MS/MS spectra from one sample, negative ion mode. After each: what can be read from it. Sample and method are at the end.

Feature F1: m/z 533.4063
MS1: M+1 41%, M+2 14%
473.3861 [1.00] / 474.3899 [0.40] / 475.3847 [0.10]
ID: Tentative composition C29H57O8-. This ion alone may not settle the call. Estimated probability 0.73. Retention 10.4 min.
Peak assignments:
473.3861: C27H53O6- (loss of C2H4O2)

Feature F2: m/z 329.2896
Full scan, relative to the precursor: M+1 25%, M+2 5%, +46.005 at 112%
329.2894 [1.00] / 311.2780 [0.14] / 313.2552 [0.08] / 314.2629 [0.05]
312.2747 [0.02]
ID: Tentative composition C20H41OS-. This scan alone may not settle the call. Retention 10.4 min.

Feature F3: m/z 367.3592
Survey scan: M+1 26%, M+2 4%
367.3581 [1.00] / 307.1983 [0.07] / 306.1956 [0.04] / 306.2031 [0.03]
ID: Composition C24H47O2-; not identified further. This scan alone may not settle the call. Retention 10.4 min.

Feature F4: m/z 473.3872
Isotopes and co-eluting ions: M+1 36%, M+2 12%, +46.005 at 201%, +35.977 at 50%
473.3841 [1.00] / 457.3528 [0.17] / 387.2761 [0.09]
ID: Tentative composition C27H53O6-. This scan alone may not settle the call. Estimated probability 0.82. Retention 10.4 min.
Peak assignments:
473.3841: C27H53O6- precursor
457.3528: C26H49O6- (loss of CH4)
387.2761: C21H39O6- (loss of C6H14)

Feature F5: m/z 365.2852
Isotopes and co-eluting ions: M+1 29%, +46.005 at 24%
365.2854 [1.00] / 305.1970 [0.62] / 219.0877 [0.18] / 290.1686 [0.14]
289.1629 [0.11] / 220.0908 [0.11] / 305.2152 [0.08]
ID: Tentative composition C26H37O-. This ion alone may not settle the call. Retention 10.5 min.

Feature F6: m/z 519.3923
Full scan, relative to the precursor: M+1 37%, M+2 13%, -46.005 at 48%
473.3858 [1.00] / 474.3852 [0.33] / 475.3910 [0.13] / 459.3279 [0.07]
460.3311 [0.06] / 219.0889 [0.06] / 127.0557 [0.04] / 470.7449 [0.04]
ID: Composition C28H55O8-; not identified further. This scan alone may not settle the call. Estimated probability 0.96. Retention 10.5 min.
Peak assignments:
473.3858: C27H53O6- (loss of CH2O2)
127.0557: C10H7-

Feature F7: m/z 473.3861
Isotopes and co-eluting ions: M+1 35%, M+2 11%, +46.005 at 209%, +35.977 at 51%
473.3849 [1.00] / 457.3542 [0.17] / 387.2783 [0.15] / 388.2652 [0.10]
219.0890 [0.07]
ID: Tentative composition C27H53O6-. This scan alone may not settle the call. Retention 10.5 min.

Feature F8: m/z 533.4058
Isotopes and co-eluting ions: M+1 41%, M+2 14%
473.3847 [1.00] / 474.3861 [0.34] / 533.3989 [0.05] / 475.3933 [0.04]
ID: Tentative composition C29H57O8-. This ion alone may not settle the call. Estimated probability 0.61. Retention 10.5 min.
Peak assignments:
473.3847: C27H53O6- (loss of C2H4O2)

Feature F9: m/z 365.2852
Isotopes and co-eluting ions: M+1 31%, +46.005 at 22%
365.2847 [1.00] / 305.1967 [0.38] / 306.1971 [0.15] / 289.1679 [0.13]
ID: Composition C26H37O-; not identified further. This ion alone may not settle the call. Retention 10.5 min.

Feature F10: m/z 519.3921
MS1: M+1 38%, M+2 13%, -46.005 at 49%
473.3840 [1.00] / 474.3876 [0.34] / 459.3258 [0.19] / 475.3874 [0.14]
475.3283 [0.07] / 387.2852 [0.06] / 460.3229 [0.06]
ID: Composition C28H55O8-; not identified further. This scan alone may not settle the call. Estimated probability 0.96. Retention 10.5 min.
Peak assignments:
475.3283: C25H47O8- (loss of C3H8)
473.3840: C27H53O6- (loss of CH2O2)

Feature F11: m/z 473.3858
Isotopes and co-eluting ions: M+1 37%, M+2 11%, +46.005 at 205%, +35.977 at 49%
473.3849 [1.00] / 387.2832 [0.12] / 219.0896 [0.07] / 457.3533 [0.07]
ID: Tentative composition C27H53O6-. This scan alone may not settle the call. Retention 10.5 min.

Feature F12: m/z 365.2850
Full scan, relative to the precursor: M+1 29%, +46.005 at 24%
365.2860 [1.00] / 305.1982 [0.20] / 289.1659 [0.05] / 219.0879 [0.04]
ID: Tentative composition C26H37O-. This ion alone may not settle the call. Retention 10.5 min.

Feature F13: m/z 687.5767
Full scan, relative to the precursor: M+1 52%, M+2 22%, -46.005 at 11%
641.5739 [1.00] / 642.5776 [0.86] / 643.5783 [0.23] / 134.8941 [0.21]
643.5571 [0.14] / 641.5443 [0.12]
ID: Reads as inorganic or metal-containing ion. Estimated probability 0.80. Retention 10.5 min.

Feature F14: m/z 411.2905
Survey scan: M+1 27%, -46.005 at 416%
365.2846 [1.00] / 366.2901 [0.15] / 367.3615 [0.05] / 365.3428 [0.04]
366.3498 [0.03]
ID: Composition C27H39O3-; not identified further. This scan alone may not settle the call. Estimated probability 0.97. Retention 10.5 min.
Peak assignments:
365.2846: C26H37O- (loss of CH2O2)

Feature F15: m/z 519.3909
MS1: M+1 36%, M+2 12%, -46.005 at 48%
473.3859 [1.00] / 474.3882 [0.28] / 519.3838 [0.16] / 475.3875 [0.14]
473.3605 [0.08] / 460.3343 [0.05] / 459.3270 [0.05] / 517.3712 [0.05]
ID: Composition C28H55O8-; not identified further. This scan alone may not settle the call. Estimated probability 0.96. Retention 10.5 min.
Peak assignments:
473.3859: C27H53O6- (loss of CH2O2)

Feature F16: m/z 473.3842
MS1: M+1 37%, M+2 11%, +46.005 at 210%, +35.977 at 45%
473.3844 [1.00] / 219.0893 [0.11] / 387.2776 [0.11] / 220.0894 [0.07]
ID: Composition C27H53O6-; not identified further. This scan alone may not settle the call. Retention 10.5 min.

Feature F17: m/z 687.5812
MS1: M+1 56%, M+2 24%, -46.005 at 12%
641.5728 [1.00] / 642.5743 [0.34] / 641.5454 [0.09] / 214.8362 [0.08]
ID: Reads as inorganic or metal-containing ion. Estimated probability 0.80. Retention 10.6 min.

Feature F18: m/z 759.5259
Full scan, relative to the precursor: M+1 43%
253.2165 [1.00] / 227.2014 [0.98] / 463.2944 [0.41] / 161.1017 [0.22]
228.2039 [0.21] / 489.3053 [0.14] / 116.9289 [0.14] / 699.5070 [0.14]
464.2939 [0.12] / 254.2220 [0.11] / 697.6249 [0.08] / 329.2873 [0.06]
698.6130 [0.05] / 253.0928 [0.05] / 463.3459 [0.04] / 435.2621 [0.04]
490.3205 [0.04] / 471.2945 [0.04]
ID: Tentative composition C41H75O12-. Estimated probability 0.52. Retention 10.6 min.
Peak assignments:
699.5070: C39H71O10- (loss of C2H4O2)
489.3053: C25H45O9-
253.2165: C16H29O2-
253.0928: C9H17O8-
227.2014: C14H27O2-

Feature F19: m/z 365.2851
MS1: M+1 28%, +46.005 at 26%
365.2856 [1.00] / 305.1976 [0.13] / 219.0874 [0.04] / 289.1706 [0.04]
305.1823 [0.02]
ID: Tentative composition C26H37O-. This ion alone may not settle the call. Retention 10.6 min.

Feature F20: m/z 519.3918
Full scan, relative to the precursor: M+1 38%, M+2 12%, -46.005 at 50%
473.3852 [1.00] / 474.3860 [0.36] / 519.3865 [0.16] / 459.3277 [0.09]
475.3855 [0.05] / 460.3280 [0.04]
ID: Composition C28H55O8-; not identified further. This scan alone may not settle the call. Estimated probability 0.96. Retention 10.6 min.
Peak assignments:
519.3865: C28H55O8- precursor
473.3852: C27H53O6- (loss of CH2O2)

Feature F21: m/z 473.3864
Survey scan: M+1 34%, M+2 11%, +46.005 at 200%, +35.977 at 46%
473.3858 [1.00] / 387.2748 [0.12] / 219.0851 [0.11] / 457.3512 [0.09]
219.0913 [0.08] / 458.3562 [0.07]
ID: Tentative composition C27H53O6-. This scan alone may not settle the call. Retention 10.6 min.

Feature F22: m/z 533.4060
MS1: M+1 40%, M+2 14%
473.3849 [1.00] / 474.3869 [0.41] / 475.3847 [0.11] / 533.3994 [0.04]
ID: Tentative composition C29H57O8-. This ion alone may not settle the call. Estimated probability 0.62. Retention 10.6 min.
Peak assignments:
473.3849: C27H53O6- (loss of C2H4O2)

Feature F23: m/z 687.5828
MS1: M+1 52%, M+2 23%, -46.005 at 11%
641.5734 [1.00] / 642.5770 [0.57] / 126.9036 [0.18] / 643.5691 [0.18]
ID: Reads as inorganic or metal-containing ion. This scan alone may not settle the call. Estimated probability 0.78. Retention 10.6 min.

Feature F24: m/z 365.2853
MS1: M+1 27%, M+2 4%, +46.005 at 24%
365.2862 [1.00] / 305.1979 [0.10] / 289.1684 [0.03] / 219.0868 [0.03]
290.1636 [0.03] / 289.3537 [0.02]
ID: Composition C26H37O-; not identified further. This ion alone may not settle the call. Retention 10.6 min.

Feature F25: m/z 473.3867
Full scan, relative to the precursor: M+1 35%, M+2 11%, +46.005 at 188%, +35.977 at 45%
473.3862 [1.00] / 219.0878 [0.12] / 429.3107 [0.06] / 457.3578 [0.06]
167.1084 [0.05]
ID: Tentative composition C27H53O6-. This scan alone may not settle the call. Estimated probability 0.82. Retention 10.6 min.
Peak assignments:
473.3862: C27H53O6- precursor
219.0878: C9H15O6-
167.1084: C10H15O2-

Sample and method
Organism: Asparagopsis taxiformis
Instrument: Bruker timsTOF
Preparation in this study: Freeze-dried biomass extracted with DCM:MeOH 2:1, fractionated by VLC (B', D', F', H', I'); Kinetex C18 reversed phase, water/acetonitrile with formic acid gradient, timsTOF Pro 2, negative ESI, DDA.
Time: Summer
Material: gametophyte thalli
Sampling year: 2021
This injection: site: Bat galim; month: 8
Data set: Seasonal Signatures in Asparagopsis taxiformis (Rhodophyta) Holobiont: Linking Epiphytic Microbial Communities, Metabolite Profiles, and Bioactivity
